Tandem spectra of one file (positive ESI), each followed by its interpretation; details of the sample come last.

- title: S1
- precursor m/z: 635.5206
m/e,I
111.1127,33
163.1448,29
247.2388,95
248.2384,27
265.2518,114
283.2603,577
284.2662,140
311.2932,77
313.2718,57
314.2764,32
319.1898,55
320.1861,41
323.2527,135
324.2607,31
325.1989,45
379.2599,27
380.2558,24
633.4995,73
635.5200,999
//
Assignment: The ion is C37H72NaO6+. This ion alone may not settle the call. It comes off at 722 s.

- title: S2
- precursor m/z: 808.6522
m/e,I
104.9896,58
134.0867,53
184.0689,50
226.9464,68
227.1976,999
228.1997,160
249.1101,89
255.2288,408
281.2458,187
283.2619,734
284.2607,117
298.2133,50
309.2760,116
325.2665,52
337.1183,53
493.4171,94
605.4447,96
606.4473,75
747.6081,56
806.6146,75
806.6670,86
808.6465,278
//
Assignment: The ion is C44H90NO11+. This scan alone may not settle the call. Much of the strong signal is not assigned to this ion. It comes off at 718 s.

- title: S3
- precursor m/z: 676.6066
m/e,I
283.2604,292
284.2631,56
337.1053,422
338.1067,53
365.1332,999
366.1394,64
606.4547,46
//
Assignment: Ion formula probably C39H82NO7+. It comes off at 719 s.

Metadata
Organism: Homo sapiens
MS platform: maXis
Study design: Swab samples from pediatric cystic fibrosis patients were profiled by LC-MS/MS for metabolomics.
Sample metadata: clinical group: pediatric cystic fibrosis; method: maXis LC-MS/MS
Study: Pediatric CF samples
